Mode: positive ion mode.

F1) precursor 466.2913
strong (>30%): 466.2903 [C24H40N3O6+ precursor] 156.0766 [C6H10N3O2+] 110.0711 [C5H8N3+]
medium (5-30%): 120.0806 [C8H10N+] 95.0600 [C5H7N2+] 86.0963 [C5H12N+] 83.0602 [C4H7N2+] 72.0807 [C4H10N+] 69.0698 [C5H9+]
weak (<5%): 125.0959 93.0447 [C5H5N2+] 70.0650 55.0544
Result: Best ion formula, uncertain: C24H40N3O6+. Likely class: Carboxylic acids and derivatives. It comes off at 269 s.

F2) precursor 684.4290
strong (>30%): 357.2123 155.0812 [C7H11N2O2+] 86.0962 [C5H12N+] 70.0650 [C4H8N+]
medium (5-30%): 470.2982 226.1178 [C10H16N3O3+] 215.1384 [C10H19N2O3+] 187.1439 [C9H19N2O2+] 132.1013 [C6H14NO2+] 127.0865 [C6H11N2O+] 120.0807 [C8H10N+] 101.0709 [C4H9N2O+] 84.0806 [C5H10N+] 84.0443 [C4H6NO+] 74.0598 [C3H8NO+] 72.0807 [C4H10N+]
weak (<5%): 553.3314 229.1540 142.1225 136.0749 129.0653 [C5H9N2O2+] 110.0713 [C5H8N3+] 69.0698 56.0496
Result: Best ion formula, uncertain: C32H58N7O9+. It comes off at 271 s.

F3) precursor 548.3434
strong (>30%): 213.1595 [C11H21N2O2+] 185.1645 [C10H21N2O+] 120.0806 [C8H10N+] 86.0962 [C5H12N+] 72.0807 [C4H10N+]
medium (5-30%): 336.1892 312.2277 [C16H30N3O3+] 247.1435 [C14H19N2O2+] 237.1230 [C12H17N2O3+] 219.1488 [C13H19N2O+] 70.0651 [C4H8N+] 55.0544 [C4H7+]
weak (<5%): 459.2922 431.3025 136.0755 [C8H10NO+] 84.0807 [C5H10N+]
Result: Likely formula C28H45N5O6 ([M+H]+, ion C28H46N5O6+). It comes off at 272 s.

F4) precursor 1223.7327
strong (>30%): 157.1333 [C8H17N2O+] 86.0962 [C5H12N+] 70.0651 [C4H8N+]
medium (5-30%): 1223.7288 [C56H99N14O16+ precursor] 657.3543 327.2385 [C16H31N4O3+] 270.1807 [C13H24N3O3+] 242.1492 [C11H20N3O3+] 227.1025 [C10H15N2O4+] 225.1957 [C13H25N2O+] 204.1340 [C8H18N3O3+] 199.1073 [C9H15N2O3+] 185.1283 [C9H17N2O2+] 171.1124 [C8H15N2O2+] 143.1176 [C7H15N2O+] 129.1020 [C6H13N2O+] 84.0806 [C5H10N+] 72.0807 [C4H10N+]
weak (<5%): 454.3010 355.2338 341.2170 284.1954 [C14H26N3O3+] 239.1755 211.1790 197.1277 130.0863 [C6H12NO2+] 112.1118 69.0699
Result: Likely formula C28H49N7O8 ([2M+H]+, ion C56H99N14O16+). Another ion of the same compound would help confirm this. It comes off at 272 s.

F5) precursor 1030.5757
strong (>30%): 1030.5720 [C50H80N9O14+ precursor] 120.0807 [C8H10N+] 86.0962 [C5H12N+] 84.0807 [C5H10N+] 70.0650 [C4H8N+]
medium (5-30%): 787.4177 [C34H59N8O13+] 577.2818 [C23H41N6O11+] 454.3001 344.1966 [C19H26N3O3+] 291.1155 244.1649 [C11H22N3O3+] 203.1174 [C12H15N2O+] 197.1280 [C10H17N2O2+] 183.1490 [C10H19N2O+] 177.1022 [C10H13N2O+] 147.1126 [C6H15N2O2+] 136.0756 [C8H10NO+] 130.0861 [C6H12NO2+] 129.1019 [C6H13N2O+] 110.0711 [C5H8N3+] 104.0525 101.0707 [C4H9N2O+] 84.0440 [C4H6NO+] 72.0809 [C4H10N+] 56.0496 [C3H6N+]
weak (<5%): 936.9267 305.1590 [C14H25O7+] 129.0660 [C5H9N2O2+]
Result: Likely formula C25H38N4O7 ([2M+NH4]+, ion C50H80N9O14+). Another ion of the same compound would help confirm this. It comes off at 273 s.

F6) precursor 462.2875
strong (>30%): 150.0581 [C5H12NO2S+] 133.0316 [C5H9O2S+] 104.0526 [C4H10NS+] 56.0496 [C3H6N+]
medium (5-30%): 189.1125 [C9H17O4+] 125.0961 [C8H13O+] 102.0548 [C4H8NO2+] 97.1010 [C7H13+] 71.0854 [C5H11+] 61.0107 [C2H5S+] 55.0544 [C4H7+]
weak (<5%): 99.0803 [C6H11O+] 87.0260 86.0962 [C5H12N+] 83.0853 81.0697 79.0540
Result: Best ion formula, uncertain: C23H44NO6S+. It comes off at 274 s.

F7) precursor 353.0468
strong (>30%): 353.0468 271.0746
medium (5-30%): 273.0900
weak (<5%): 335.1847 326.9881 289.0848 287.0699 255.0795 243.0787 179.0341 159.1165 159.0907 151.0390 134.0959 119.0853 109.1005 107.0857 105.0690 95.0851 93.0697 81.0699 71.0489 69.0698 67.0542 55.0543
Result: Losses from the precursor: SO3 to 273.0900. Ranked ion formulas (unconfirmed): C11H17N2O7S2+, score 0.57; C19H13O5S+, score 0.41. Top candidate: [M+H]+ of C11H16N2O7S2. If C11H17N2O7S2+: fragment formulas: 289.0848 C11H17N2O5S+, 287.0699 C11H15N2O5S+, 273.0900 C11H17N2O4S+, 271.0746 C11H15N2O4S+, 255.0795 C11H15N2O3S+, 243.0787 C10H15N2O3S+, 134.0959 C9H12N+, 119.0853 C9H11+, 107.0857 C8H11+, 95.0851 C7H11+, 93.0697 C7H9+, 81.0699 C6H9+, 69.0698 C5H9+, 67.0542 C5H7+, 55.0543 C4H7+. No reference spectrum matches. It comes off at 275 s.

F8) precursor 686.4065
strong (>30%): 173.0556 [C6H9N2O4+] 86.0962 [C5H12N+] 70.0650 [C4H8N+]
medium (5-30%): 569.3273 [C26H45N6O8+ loss of C5H11NO2] 470.2583 [C21H36N5O7+] 357.1752 244.0919 [C9H14N3O5+] 227.1752 [C12H23N2O2+] 145.0605 [C5H9N2O3+] 120.0805 [C8H10N+] 110.0711 [C5H8N3+] 84.0807 [C5H10N+] 84.0443 [C4H6NO+] 72.0806 [C4H10N+] 69.0697 [C5H9+]
weak (<5%): 541.3359 456.2433 [C20H34N5O7+] 329.1843 229.1535 [C11H21N2O3+] 216.0973 215.1397 213.1594 [C11H21N2O2+] 199.0716 136.0756 [C8H10NO+] 129.1017 [C6H13N2O+] 102.0548 [C4H8NO2+] 88.0391 [C3H6NO2+] 87.0996
Result: Likely formula C31H55N7O10 ([M+H]+, ion C31H56N7O10+). It comes off at 275 s.

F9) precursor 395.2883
strong (>30%): 395.2915 [C22H39N2O4+ precursor] 377.2787 [C22H37N2O3+ loss of H2O] 72.0806 [C4H10N+]
medium (5-30%): 359.2675 [C22H35N2O2+ loss of 2 H2O] 342.2424 [C22H32NO2+ loss of 2 H2O + NH3] 243.1742 201.0915 [C13H13O2+ loss of C9H26N2O2] 175.0753 [C11H11O2+] 163.0748 [C10H11O2+] 159.0797 [C11H11O+] 147.0801 [C10H11O+] 123.1168 [C9H15+] 121.1010 [C9H13+] 120.0806 [C8H10N+] 109.1010 [C8H13+] 107.0852 [C8H11+] 107.0488 [C7H7O+] 95.0853 [C7H11+] 95.0489 [C6H7O+] 93.0698 [C7H9+] 91.0542 [C7H7+] 86.0959 [C5H12N+] 81.0697 [C6H9+] 79.0540 [C6H7+] 70.0651 [C4H8N+] 69.0698 [C5H9+] 67.0541 [C5H7+] 55.0544 [C4H7+]
Result: Best ion formula, uncertain: C22H39N2O4+. This scan alone may not settle the call. It comes off at 275 s.

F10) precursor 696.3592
strong (>30%): 651.2994 [C32H44N4NaO9+ loss of C2H7N] 619.2745 339.1328 [C19H19N2O4+] 337.1179 166.0862 [C9H12NO2+] 120.0807 [C8H10N+] 86.0963 [C5H12N+] 72.0807 [C4H10N+] 70.0650 [C4H8N+]
medium (5-30%): 510.2211 478.1961 [C26H31NaO7+•] 385.1385 [C20H21N2O6+] 371.1603 369.1440 338.1256 310.1324 309.1223 [C18H17N2O3+] 297.1217 279.1114 [C17H15N2O2+] 265.1315 [C15H18N2NaO+] 171.1122 [C8H15N2O2+] 140.0701 [C7H10NO2+] 136.0755 [C8H10NO+] 129.1022 [C6H13N2O+] 110.0710 [C5H8N3+] 89.0595 84.0805 [C5H10N+] 84.0441 [C4H6NO+]
Result: Best ion formula, uncertain: C34H51N5NaO9+. Another ion of the same compound would help confirm this. It comes off at 276 s.

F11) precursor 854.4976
strong (>30%): 472.2392 86.0962 [C5H12N+] 72.0806 [C4H10N+] 70.0650 [C4H8N+]
medium (5-30%): 854.5093 270.1808 [C13H24N3O3+] 227.1019 [C10H15N2O4+] 199.1074 [C9H15N2O3+] 171.1126 [C8H15N2O2+] 143.1174 [C7H15N2O+] 136.0759 [C8H10NO+] 133.0607 [C4H9N2O3+] 120.0805 [C8H10N+] 110.0709 [C5H8N3+] 102.0546 [C4H8NO2+] 84.0807 [C5H10N+] 84.0443 [C4H6NO+]
weak (<5%): 794.6642 722.4442 [C35H60N7O9+ loss of C4H8N2O3] 585.3204 576.8860 383.2649 340.1858 [C16H26N3O5+] 129.1018 [C6H13N2O+] 104.0528 87.0552 [C3H7N2O+] 56.0496 [C3H6N+] 55.0543 [C4H7+]
Result: Likely formula C39H67N9O12 ([M+H]+, ion C39H68N9O12+). Likely class: Carboxylic acids and derivatives. It comes off at 276 s.

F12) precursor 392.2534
strong (>30%): 233.1644 [C14H21N2O+ loss of C7H13NO3] 120.0806 [C8H10N+] 86.0962 [C5H12N+]
medium (5-30%): 261.1593 [C15H21N2O2+ loss of C6H13NO2] 227.1748 [C12H23N2O2+ loss of C9H11NO2] 199.1800 [C11H23N2O+ loss of C10H11NO3]
weak (<5%): 279.1705 245.1855 70.0650 [C4H8N+]
Result: [M+H]+ of C21H33N3O4; a weak lead is Phe-Leu-Ile, CCC(C)C(NC(=O)C(CC(C)C)NC(=O)C(N)Cc1ccccc1)C(=O)O or something close to it. It comes off at 278 s.

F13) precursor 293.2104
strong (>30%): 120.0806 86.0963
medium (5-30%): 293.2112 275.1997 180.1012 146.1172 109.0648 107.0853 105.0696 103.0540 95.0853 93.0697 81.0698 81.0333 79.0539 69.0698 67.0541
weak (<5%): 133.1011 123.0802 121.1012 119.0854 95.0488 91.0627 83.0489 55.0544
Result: Losses from the precursor: H2O to 275.1997. By mass alone: 109.0648 C7H9O+, 107.0853 C8H11+, 105.0696 C8H9+, 103.0540 C8H7+, 95.0853 C7H11+, 93.0697 C7H9+, 86.0963 C5H12N+, 81.0698 C6H9+, 81.0333 C5H5O+, 79.0539 C6H7+, 69.0698 C5H9+, 67.0541 C5H7+. Commonly read as 86.0963 (leucine or isoleucine immonium), though other structures fit. No formula scored well. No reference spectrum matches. It comes off at 278 s.

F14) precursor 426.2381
strong (>30%): 233.1645 [C14H21N2O+ loss of C10H11NO3] 120.0807 [C8H10N+] 86.0963 [C5H12N+]
medium (5-30%): 426.2440 261.1598 [C15H21N2O2+ loss of C9H11NO2] 70.0648 [C4H8N+] 69.0698 [C5H9+]
weak (<5%): 262.9121 84.0804
Result: [M+H]+ of C24H31N3O4; a weak lead is Leu-Phe-Phe, CC(C)CC(N)C(=O)NC(Cc1ccccc1)C(=O)NC(Cc1ccccc1)C(=O)O or something close to it. It comes off at 281 s.
Ranked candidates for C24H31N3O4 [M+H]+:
- Phe-Leu-Phe, CC(C)CC(NC(=O)C(N)Cc1ccccc1)C(=O)NC(Cc1ccccc1)C(=O)O 0.25
- Leu-Phe-Phe, CC(C)CC(N)C(=O)NC(Cc1ccccc1)C(=O)NC(Cc1ccccc1)C(=O)O 0.14
- Phe-Phe-Leu, CC(C)CC(NC(=O)C(Cc1ccccc1)NC(=O)C(N)Cc1ccccc1)C(=O)O 0.04
- Phe-Ile-Phe, CCC(C)C(NC(=O)C(N)Cc1ccccc1)C(=O)NC(Cc1ccccc1)C(=O)O 0.03
- other 0.54

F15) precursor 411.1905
strong (>30%): 235.1435 [C13H19N2O2+ (piece *NCCCCNC(=O)C=Cc1ccc(O)cc1)] 177.0544 [C10H9O3+ feruloyl acylium] 147.0438 [C9H7O2+ coumaroyl acylium] 145.0282 [C9H5O2+]
medium (5-30%): 411.1902 [C23H27N2O5+ precursor] 265.1540 [C14H21N2O3+ loss of C9H6O2] 149.0594 [C9H9O2+] 119.0490 [C8H7O+ (piece *C=Cc1ccc(O)cc1)] 117.0333 [C8H5O+] 72.0807 [C4H10N+]
weak (<5%): 218.1174 89.1072 89.0383 [C7H5+]
Result: Likely COc1cc(C=CC(=O)NCCCCNC(=O)C=Cc2ccc(O)cc2)ccc1O (C23H26N2O5, [M+H]+). It comes off at 283 s.
Ranked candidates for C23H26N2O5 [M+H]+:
- COc1cc(C=CC(=O)NCCCCNC(=O)C=Cc2ccc(O)cc2)ccc1O 0.73
- Coumaroyl feruloylputrescine, COc1cc(C=CC(=O)N(CCCCN)C(=O)C=Cc2ccc(O)cc2)ccc1O 0.04
- other 0.23

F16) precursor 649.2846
strong (>30%): 617.2592 [C33H37N4O8+ loss of CH4O] 305.1487 [C16H21N2O4+] 86.0963 [C5H12N+]
medium (5-30%): 649.2783 [C34H41N4O9+ precursor] 617.1653 599.2480 [C33H35N4O7+ loss of CH6O2] 477.1870 [C23H29N2O9+ loss of C11H12N2] 476.1782 [C23H28N2O9+•] 418.1747 [C24H24N3O4+] 417.1678 [C26H25O5+] 416.1639 345.1429 [C18H21N2O5+] 313.1191 [C20H15N3O+•] 305.1802 [C12H25N4O5+] 287.1378 [C16H19N2O3+] 265.1538 [C14H21N2O3+] 227.1166 [C14H15N2O+] 204.0661 [C11H10NO3+] 177.0542 [C10H9O3+] 172.0385 [C10H6NO2+] 145.0281 [C9H5O2+] 140.0704 [C7H10NO2+] 122.0595 [C7H8NO+] 120.0809 [C8H10N+] 94.0649 [C6H8N+] 84.0805 [C5H10N+] 72.0807 [C4H10N+] 70.0652 [C4H8N+]
Result: Best ion formula, uncertain: C34H41N4O9+. It comes off at 286 s.

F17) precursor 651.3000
strong (>30%): 619.2737 [C33H39N4O8+ loss of CH4O] 510.2206 [C27H32N3O7+ loss of C7H11NO2] 478.1967 [C26H28N3O6+ loss of C8H15NO3] 339.1333 [C19H19N2O4+] 337.1167 [C19H17N2O4+] 309.1222 [C18H17N2O3+] 297.1223 [C17H17N2O3+] 279.1122 [C17H15N2O2+] 166.0859 [C9H12NO2+] 86.0963 [C5H12N+]
medium (5-30%): 651.2957 [C34H43N4O9+ precursor] 601.2609 385.1374 [C20H21N2O6+] 371.1595 [C20H23N2O5+] 369.1442 [C20H21N2O5+] 338.1253 [C19H18N2O4+•] 311.1381 [C18H19N2O3+] 310.1297 [C18H18N2O3+•] 265.1325 [C17H17N2O+] 263.1169 [C17H15N2O+] 174.0547 [C10H8NO2+] 164.0704 [C9H10NO2+] 140.0702 [C7H10NO2+] 136.0756 [C8H10NO+] 122.0596 [C7H8NO+] 120.0805 [C8H10N+] 72.0807 [C4H10N+] 70.0651 [C4H8N+]
Result: Likely formula C34H42N4O9 ([M+H]+, ion C34H43N4O9+). It comes off at 287 s.
Ranked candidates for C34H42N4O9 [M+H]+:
- COC(=O)C1C(=O)c2c([nH]c(CC3NC(=O)C(C)=C3CCO)c2C)C1c1[nH]c(CC2NC(=O)C(CCO)=C2C)c(C)c1CCC(=O)O (in silico) 0.06
- COC(=O)C1C(=O)c2c([nH]c(Cc3[nH]c(C=O)c(C)c3CCO)c2C)C1c1[nH]c(CC2NC(=O)C(CO)C2C)c(C)c1CCC(=O)O (in silico) 0.04
- other 0.90

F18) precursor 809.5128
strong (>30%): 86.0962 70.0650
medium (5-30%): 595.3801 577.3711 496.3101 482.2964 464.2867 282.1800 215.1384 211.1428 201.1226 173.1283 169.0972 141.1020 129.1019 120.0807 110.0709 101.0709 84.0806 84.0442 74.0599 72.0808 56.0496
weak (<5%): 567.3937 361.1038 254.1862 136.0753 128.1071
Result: By mass alone: 173.1283 C8H17N2O2+, 169.0972 C8H13N2O2+, 141.1020 C7H13N2O+, 129.1019 C6H13N2O+, 120.0807 C8H10N+, 110.0709 C5H8N3+, 101.0709 C4H9N2O+, 86.0962 C5H12N+, 84.0806 C5H10N+, 84.0442 C4H6NO+, 74.0599 C3H8NO+, 72.0808 C4H10N+, 70.0650 C4H8N+, 56.0496 C3H6N+. Commonly read as 86.0962 (leucine or isoleucine immonium), 70.0650 (proline immonium), though other structures fit. No formula scored well. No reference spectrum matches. It comes off at 287 s.

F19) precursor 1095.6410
strong (>30%): 529.2590 157.1334 [C8H17N2O+] 86.0963 [C5H12N+] 70.0650 [C4H8N+]
medium (5-30%): 642.3401 [C23H48N9O12+] 567.3848 539.3889 454.3020 341.2182 270.1809 [C13H24N3O3+] 242.1500 [C11H20N3O3+] 227.1023 [C10H15N2O4+] 225.1948 211.1797 [C12H23N2O+] 199.1075 [C9H15N2O3+] 185.1281 [C9H17N2O2+] 171.1126 [C8H15N2O2+] 143.1176 [C7H15N2O+] 112.1121 [C7H14N+] 110.0709 [C5H8N3+] 84.0809 [C5H10N+] 72.0806 [C4H10N+]
weak (<5%): 1045.3284 996.1483 535.4890 284.1996 [C19H26NO+] 197.1275 [C10H17N2O2+] 84.0440 [C4H6NO+]
Result: Likely formula C50H86N12O15 ([M+H]+, ion C50H87N12O15+). It comes off at 289 s.

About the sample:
Source: Mus musculus
Instrument: Q Exactive
Run details: extract: 70% methanol; material: feces
Project: BAAT knockout mouse metabolome
